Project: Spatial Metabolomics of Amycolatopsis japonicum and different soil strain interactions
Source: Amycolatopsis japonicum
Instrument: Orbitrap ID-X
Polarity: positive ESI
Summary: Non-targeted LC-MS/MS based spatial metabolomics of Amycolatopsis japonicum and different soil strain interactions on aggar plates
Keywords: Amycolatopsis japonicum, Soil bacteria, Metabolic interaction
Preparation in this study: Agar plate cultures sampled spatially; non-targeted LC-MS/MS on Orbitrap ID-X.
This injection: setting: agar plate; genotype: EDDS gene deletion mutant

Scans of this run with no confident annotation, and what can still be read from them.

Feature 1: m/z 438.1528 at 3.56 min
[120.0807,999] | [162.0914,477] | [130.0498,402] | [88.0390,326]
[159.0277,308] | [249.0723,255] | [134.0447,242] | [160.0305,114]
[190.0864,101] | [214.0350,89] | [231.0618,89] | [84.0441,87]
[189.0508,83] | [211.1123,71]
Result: Fragments with one fitting formula: 130.0498 C5H8NO3+, 120.0807 C8H10N+, 88.0390 C3H6NO2+, 84.0441 C4H6NO+. Formula: undetermined. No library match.

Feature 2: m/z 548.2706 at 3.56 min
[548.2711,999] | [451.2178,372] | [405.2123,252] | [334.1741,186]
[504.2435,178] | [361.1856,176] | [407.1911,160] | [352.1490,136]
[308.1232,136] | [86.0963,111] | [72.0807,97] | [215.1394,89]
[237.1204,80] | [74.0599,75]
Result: Tentative composition C24H39N5NaO8+. Another ion of the same compound would help confirm this. Confidence 0.63.
Fragment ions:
- 548.2711 C24H39N5NaO8+ (precursor)
- 451.2178 C21H31N4O7+
- 405.2123 C20H29N4O5+
- 334.1741 C15H25N3NaO4+
- 308.1232 C14H18N3O5+
- 237.1204 C10H18N2NaO3+
- 215.1394 C10H19N2O3+
- 86.0963 C5H12N+
- 74.0599 C3H8NO+
- 72.0807 C4H10N+

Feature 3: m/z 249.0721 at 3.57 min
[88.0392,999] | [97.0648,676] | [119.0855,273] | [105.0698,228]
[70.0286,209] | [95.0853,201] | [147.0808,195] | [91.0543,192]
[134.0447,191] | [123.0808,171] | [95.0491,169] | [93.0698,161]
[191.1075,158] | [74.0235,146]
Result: [M+H]+ of C8H12N2O7; probably Aspartyl-Aspartate, NC(CC(=O)O)C(=O)NC(CC(=O)O)C(=O)O or a near isomer. Confidence 0.75.
Chance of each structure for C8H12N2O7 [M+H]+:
- 43% Aspartyl-Aspartate, NC(CC(=O)O)C(=O)NC(CC(=O)O)C(=O)O
- 13% 2-((S)-3-Amino-3-carboxypropanamido)succinic acid, NC(CC(=O)NC(CC(=O)O)C(=O)O)C(=O)O
- 44% other
Fragment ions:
- 134.0447 C4H8NO4+
- 97.0648 C6H9O+
- 95.0853 C7H11+
- 95.0491 C6H7O+
- 93.0698 C7H9+
- 91.0543 C7H7+
- 88.0392 C3H6NO2+
- 74.0235 C2H4NO2+
- 70.0286 C3H4NO+

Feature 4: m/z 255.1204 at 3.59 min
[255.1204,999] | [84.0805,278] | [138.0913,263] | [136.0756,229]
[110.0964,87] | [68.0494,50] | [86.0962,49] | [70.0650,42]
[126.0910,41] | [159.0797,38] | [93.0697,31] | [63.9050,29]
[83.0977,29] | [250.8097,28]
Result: Fragments with one fitting formula: 138.0913 C8H12NO+, 136.0756 C8H10NO+, 126.0910 C7H12NO+, 110.0964 C7H12N+, 93.0697 C7H9+, 86.0962 C5H12N+, 84.0805 C5H10N+, 70.0650 C4H8N+, 68.0494 C4H6N+. Formula: undetermined. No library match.

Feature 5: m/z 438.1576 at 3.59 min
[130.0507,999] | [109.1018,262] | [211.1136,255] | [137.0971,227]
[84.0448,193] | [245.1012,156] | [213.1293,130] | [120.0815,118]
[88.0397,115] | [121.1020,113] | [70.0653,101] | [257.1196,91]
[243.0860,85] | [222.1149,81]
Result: C21H28NO7S+; most likely C21H27NO7S as [M+H]+. No structure assigned. Likely class: Carboxylic acids and derivatives. Confidence 0.80.
Fragment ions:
- 245.1012 C11H17O6+
- 243.0860 C11H15O6+
- 222.1149 C9H20NO3S+
- 130.0507 C5H8NO3+
- 121.1020 C9H13+
- 120.0815 C8H10N+
- 109.1018 C8H13+
- 88.0397 C3H6NO2+
- 84.0448 C4H6NO+
- 70.0653 C4H8N+

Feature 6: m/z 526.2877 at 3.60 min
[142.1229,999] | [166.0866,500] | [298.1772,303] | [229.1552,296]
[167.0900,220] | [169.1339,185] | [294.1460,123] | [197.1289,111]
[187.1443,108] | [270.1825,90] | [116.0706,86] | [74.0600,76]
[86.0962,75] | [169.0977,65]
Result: Tentative composition C24H40N5O8+. Another ion of the same compound would help confirm this. Confidence 0.65.
Fragment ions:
- 298.1772 C16H26O5+•
- 294.1460 C16H22O5+•
- 229.1552 C11H21N2O3+
- 197.1289 C10H17N2O2+
- 187.1443 C9H19N2O2+
- 169.1339 C9H17N2O+
- 169.0977 C8H13N2O2+
- 166.0866 C9H12NO2+
- 142.1229 C8H16NO+
- 116.0706 C5H10NO2+
- 86.0962 C5H12N+
- 74.0600 C3H8NO+

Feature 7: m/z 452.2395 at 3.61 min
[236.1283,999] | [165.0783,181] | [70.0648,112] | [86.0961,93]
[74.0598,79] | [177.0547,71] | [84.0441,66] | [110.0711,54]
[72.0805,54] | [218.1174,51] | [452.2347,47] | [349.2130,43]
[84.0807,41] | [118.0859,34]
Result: Fragments with one fitting formula: 110.0711 C5H8N3+, 86.0961 C5H12N+, 84.0441 C4H6NO+, 74.0598 C3H8NO+, 72.0805 C4H10N+, 70.0648 C4H8N+. Formula candidates: C22H34N3O7+, score 0.32. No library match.

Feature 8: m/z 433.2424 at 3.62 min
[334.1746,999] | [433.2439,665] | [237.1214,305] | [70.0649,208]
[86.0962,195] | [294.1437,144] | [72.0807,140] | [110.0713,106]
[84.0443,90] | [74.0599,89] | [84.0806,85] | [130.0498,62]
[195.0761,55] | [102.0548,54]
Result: C20H34N4NaO5+; most likely C20H34N4O5 as [M+Na]+. No structure assigned. Confidence 0.86.
Fragment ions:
- 433.2439 C20H34N4NaO5+ (precursor)
- 237.1214 C10H18N2NaO3+
- 195.0761 C9H11N2O3+
- 130.0498 C5H8NO3+
- 110.0713 C5H8N3+
- 102.0548 C4H8NO2+
- 86.0962 C5H12N+
- 84.0806 C5H10N+
- 84.0443 C4H6NO+
- 74.0599 C3H8NO+
- 72.0807 C4H10N+
- 70.0649 C4H8N+

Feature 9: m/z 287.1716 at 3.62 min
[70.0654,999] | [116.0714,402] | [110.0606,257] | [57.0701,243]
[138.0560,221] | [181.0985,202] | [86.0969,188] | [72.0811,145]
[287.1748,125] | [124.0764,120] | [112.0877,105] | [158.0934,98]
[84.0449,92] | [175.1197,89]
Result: C12H23N4O4+; most likely C12H22N4O4 as [M+H]+. No structure assigned. Likely class: Carboxylic acids and derivatives. Confidence 0.82.
Fragment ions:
- 175.1197 C6H15N4O2+
- 124.0764 C7H10NO+
- 116.0714 C5H10NO2+
- 112.0877 C5H10N3+
- 110.0606 C6H8NO+
- 86.0969 C5H12N+
- 84.0449 C4H6NO+
- 72.0811 C4H10N+
- 70.0654 C4H8N+
- 57.0701 C4H9+

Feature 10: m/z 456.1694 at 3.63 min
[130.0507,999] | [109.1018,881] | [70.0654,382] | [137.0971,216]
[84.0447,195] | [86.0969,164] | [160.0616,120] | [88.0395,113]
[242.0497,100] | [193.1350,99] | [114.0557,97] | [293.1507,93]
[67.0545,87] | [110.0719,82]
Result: Tentative composition C21H30NO8S+. Another ion of the same compound would help confirm this. Confidence 0.86.
Fragment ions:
- 130.0507 C5H8NO3+
- 114.0557 C5H8NO2+
- 109.1018 C8H13+
- 88.0395 C3H6NO2+
- 86.0969 C5H12N+
- 84.0447 C4H6NO+
- 70.0654 C4H8N+
- 67.0545 C5H7+

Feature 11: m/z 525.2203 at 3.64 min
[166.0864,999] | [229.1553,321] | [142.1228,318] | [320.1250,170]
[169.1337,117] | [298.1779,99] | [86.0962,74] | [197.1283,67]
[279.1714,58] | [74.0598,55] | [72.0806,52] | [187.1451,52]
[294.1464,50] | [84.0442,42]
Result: Fragments with one fitting formula: 169.1337 C9H17N2O+, 166.0864 C9H12NO2+, 142.1228 C8H16NO+, 86.0962 C5H12N+, 74.0598 C3H8NO+, 72.0806 C4H10N+. Formula: undetermined. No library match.

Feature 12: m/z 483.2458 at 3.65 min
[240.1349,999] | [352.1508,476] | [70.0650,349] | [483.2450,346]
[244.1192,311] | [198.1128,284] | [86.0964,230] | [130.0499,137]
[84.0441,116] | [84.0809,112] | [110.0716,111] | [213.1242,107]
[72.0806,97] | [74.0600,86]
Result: Fragments with one fitting formula: 130.0499 C5H8NO3+, 110.0716 C5H8N3+, 86.0964 C5H12N+, 84.0809 C5H10N+, 84.0441 C4H6NO+, 74.0600 C3H8NO+, 72.0806 C4H10N+, 70.0650 C4H8N+. Formula: undetermined. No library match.

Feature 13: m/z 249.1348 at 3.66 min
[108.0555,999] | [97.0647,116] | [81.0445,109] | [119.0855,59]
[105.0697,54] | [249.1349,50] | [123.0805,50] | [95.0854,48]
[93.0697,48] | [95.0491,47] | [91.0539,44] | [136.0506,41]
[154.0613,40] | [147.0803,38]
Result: Tentative composition C12H17N4O2+. Confidence 0.58.
Fragment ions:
- 249.1349 C12H17N4O2+ (precursor)
- 154.0613 C6H8N3O2+
- 136.0506 C6H6N3O+
- 123.0805 C8H11O+
- 119.0855 C9H11+
- 108.0555 C5H6N3+
- 105.0697 C8H9+
- 97.0647 C6H9O+
- 95.0854 C7H11+
- 95.0491 C6H7O+
- 93.0697 C7H9+
- 91.0539 C7H7+
- 81.0445 C4H5N2+

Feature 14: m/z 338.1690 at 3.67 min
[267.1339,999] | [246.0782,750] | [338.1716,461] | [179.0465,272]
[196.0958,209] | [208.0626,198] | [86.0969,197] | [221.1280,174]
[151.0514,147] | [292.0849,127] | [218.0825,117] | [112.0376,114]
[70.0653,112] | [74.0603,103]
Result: Fragments with one fitting formula: 86.0969 C5H12N+, 74.0603 C3H8NO+, 70.0653 C4H8N+. Formula: undetermined. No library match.

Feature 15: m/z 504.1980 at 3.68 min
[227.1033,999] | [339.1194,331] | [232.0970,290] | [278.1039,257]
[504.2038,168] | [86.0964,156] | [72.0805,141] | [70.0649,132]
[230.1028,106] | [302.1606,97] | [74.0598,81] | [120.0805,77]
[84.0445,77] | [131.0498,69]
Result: Fragments with one fitting formula: 120.0805 C8H10N+, 86.0964 C5H12N+, 84.0445 C4H6NO+, 74.0598 C3H8NO+, 72.0805 C4H10N+, 70.0649 C4H8N+. Formula: undetermined. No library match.

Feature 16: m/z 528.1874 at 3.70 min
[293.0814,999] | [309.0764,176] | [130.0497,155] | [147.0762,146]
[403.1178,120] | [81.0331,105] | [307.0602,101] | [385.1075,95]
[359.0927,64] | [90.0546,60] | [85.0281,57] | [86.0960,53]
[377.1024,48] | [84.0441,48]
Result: Tentative composition C27H30NO10+. Confidence 0.51.
Fragment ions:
- 403.1178 C24H19O6+
- 385.1075 C24H17O5+
- 377.1024 C22H17O6+
- 309.0764 C18H13O5+
- 307.0602 C18H11O5+
- 293.0814 C18H13O4+
- 130.0497 C5H8NO3+
- 90.0546 C3H8NO2+
- 86.0960 C5H12N+
- 85.0281 C4H5O2+
- 84.0441 C4H6NO+
- 81.0331 C5H5O+

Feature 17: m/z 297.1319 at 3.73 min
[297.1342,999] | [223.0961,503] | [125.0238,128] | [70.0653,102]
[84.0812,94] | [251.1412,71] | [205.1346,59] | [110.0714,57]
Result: Fragments with one fitting formula: 125.0238 C6H5O3+, 110.0714 C5H8N3+, 84.0812 C5H10N+, 70.0653 C4H8N+. Formula: undetermined. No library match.

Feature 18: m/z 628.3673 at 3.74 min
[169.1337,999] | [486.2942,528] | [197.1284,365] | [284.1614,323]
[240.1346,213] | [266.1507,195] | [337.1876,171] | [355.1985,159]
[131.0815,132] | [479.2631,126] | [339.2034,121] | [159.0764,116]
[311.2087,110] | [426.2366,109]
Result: Tentatively desmethylenylnocardamine, O=C1CCC(=O)N(O)CCCCCNC(=O)CCC(=O)N(O)CCCCNC(=O)CCC(=O)N(O)CCCCCN1 (C26H46N6O9, [M+CH3CN+H]+). Another ion of the same compound would help confirm this. Confidence 0.50.
Fragment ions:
- 426.2366 C21H34N2O7+•
- 355.1985 C16H27N4O5+
- 339.2034 C16H27N4O4+
- 337.1876 C16H25N4O4+
- 284.1614 C14H18N7+
- 266.1507 C13H20N3O3+
- 240.1346 C11H18N3O3+
- 197.1284 C10H17N2O2+
- 169.1337 C9H17N2O+
- 159.0764 C6H11N2O3+
- 131.0815 C5H11N2O2+

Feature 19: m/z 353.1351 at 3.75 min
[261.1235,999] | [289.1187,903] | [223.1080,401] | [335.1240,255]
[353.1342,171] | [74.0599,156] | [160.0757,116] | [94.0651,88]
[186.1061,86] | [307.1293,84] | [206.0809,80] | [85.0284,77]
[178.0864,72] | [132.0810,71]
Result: C16H21N2O7+; most likely C16H20N2O7 as [M+H]+. No structure assigned. Confidence 0.74.
Fragment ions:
- 353.1342 C16H21N2O7+ (precursor)
- 335.1240 C16H19N2O6+
- 307.1293 C15H19N2O5+
- 289.1187 C15H17N2O4+
- 261.1235 C14H17N2O3+
- 223.1080 C11H15N2O3+
- 206.0809 C11H12NO3+
- 178.0864 C10H12NO2+
- 160.0757 C10H10NO+
- 132.0810 C9H10N+
- 94.0651 C6H8N+
- 85.0284 C4H5O2+
- 74.0599 C3H8NO+

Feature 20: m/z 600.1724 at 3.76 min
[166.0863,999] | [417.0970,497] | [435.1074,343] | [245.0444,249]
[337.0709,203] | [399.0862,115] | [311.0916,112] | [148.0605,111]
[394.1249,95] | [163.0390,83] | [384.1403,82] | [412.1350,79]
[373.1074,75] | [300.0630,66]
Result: Formula candidates: C29H30NO13+, score 0.67. Assuming C29H30NO13+: main product ions: 435.1074 C24H19O8+, 417.0970 C24H17O7+, 373.1074 C23H17O5+, 337.0709 C19H13O6+, 311.0916 C18H15O5+, 245.0444 C13H9O5+, 166.0863 C9H12NO2+, 163.0390 C9H7O3+. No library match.

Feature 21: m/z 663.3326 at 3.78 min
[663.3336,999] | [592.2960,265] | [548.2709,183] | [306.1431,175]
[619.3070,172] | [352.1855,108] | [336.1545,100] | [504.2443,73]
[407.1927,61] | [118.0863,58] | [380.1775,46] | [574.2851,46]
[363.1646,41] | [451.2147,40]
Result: Fragments with one fitting formula: 118.0863 C5H12NO2+. Formula: undetermined. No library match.

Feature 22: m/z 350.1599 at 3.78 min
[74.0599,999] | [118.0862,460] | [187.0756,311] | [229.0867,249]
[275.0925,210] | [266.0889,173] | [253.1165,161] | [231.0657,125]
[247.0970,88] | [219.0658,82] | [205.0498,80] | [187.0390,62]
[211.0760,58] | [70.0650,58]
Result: Tentative composition C18H24NO6+. Confidence 0.51.
Fragment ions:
- 247.0970 C14H15O4+
- 231.0657 C13H11O4+
- 229.0867 C14H13O3+
- 219.0658 C12H11O4+
- 205.0498 C11H9O4+
- 187.0756 C12H11O2+
- 187.0390 C11H7O3+
- 118.0862 C5H12NO2+
- 74.0599 C3H8NO+
- 70.0650 C4H8N+

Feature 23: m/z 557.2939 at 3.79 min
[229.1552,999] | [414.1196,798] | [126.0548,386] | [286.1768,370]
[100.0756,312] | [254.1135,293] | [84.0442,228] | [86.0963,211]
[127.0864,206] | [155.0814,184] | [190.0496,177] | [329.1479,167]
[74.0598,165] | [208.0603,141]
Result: Fragments with one fitting formula: 155.0814 C7H11N2O2+, 127.0864 C6H11N2O+, 126.0548 C6H8NO2+, 100.0756 C5H10NO+, 86.0963 C5H12N+, 84.0442 C4H6NO+, 74.0598 C3H8NO+. Formula: undetermined. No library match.

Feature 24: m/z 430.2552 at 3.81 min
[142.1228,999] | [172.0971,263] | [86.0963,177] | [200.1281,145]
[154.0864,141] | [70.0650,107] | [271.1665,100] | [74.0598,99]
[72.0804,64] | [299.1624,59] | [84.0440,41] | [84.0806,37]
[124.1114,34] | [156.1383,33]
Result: Formula candidates: C20H36N3O7+, score 0.55. Top candidate: [M+H]+ of C20H35N3O7. Assuming C20H36N3O7+: peaks explained: 200.1281 C10H18NO3+, 172.0971 C8H14NO3+, 154.0864 C8H12NO2+, 142.1228 C8H16NO+, 86.0963 C5H12N+, 84.0440 C4H6NO+, 74.0598 C3H8NO+, 72.0804 C4H10N+, 70.0650 C4H8N+. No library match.

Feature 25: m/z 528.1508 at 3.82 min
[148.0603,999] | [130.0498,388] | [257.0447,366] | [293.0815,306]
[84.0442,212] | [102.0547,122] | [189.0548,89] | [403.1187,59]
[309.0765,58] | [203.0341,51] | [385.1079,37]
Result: Formula candidates: C26H26NO11+, score 0.84. Assuming C26H26NO11+: peaks explained: 403.1187 C24H19O6+, 309.0765 C18H13O5+, 293.0815 C18H13O4+, 257.0447 C14H9O5+, 203.0341 C11H7O4+, 189.0548 C11H9O3+, 148.0603 C5H10NO4+, 130.0498 C5H8NO3+, 102.0547 C4H8NO2+, 84.0442 C4H6NO+. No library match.

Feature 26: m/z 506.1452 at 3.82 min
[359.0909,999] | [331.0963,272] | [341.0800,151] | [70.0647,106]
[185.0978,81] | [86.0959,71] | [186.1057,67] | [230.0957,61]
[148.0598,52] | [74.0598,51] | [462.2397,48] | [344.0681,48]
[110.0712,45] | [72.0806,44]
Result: Tentative composition C22H29NNaO9S+. Another ion of the same compound would help confirm this.

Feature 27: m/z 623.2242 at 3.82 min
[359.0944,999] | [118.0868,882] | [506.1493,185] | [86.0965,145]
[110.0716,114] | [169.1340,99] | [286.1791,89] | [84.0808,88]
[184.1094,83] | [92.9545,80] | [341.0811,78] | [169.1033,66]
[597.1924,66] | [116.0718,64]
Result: Fragments with one fitting formula: 169.1340 C9H17N2O+, 110.0716 C5H8N3+, 86.0965 C5H12N+, 84.0808 C5H10N+. Formula: undetermined. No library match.

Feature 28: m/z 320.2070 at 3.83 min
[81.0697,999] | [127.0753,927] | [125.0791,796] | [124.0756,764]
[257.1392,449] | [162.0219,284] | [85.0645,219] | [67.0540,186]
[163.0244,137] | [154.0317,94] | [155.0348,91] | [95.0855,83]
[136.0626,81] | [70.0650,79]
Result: Tentative composition C15H30NO6+. Confidence 0.64.
Fragment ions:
- 257.1392 C13H21O5+
- 155.0348 C7H7O4+
- 127.0753 C7H11O2+
- 124.0756 C7H10NO+
- 95.0855 C7H11+
- 85.0645 C5H9O+
- 81.0697 C6H9+
- 70.0650 C4H8N+
- 67.0540 C5H7+

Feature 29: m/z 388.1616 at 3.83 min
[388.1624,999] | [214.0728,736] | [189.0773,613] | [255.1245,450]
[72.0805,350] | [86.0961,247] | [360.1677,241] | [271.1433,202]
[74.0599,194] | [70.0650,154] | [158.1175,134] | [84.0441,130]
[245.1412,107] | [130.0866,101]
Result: Tentative composition C18H22N5O5+. Confidence 0.60.
Chance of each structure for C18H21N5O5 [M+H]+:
- 14% CCN1CCN2c3ccc([N+](=O)[O-])cc3CC3(C(=O)NC(=O)N(C)C3=O)C2C1
- 86% other
Fragment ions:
- 388.1624 C18H22N5O5+ (precursor)
- 360.1677 C17H22N5O4+
- 271.1433 C16H19N2O2+
- 255.1245 C14H15N4O+
- 245.1412 C15H19NO2+•
- 214.0728 C10H8N5O+
- 189.0773 C9H9N4O+
- 158.1175 C8H16NO2+
- 130.0866 C6H12NO2+
- 86.0961 C5H12N+
- 84.0441 C4H6NO+
- 74.0599 C3H8NO+
- 72.0805 C4H10N+
- 70.0650 C4H8N+
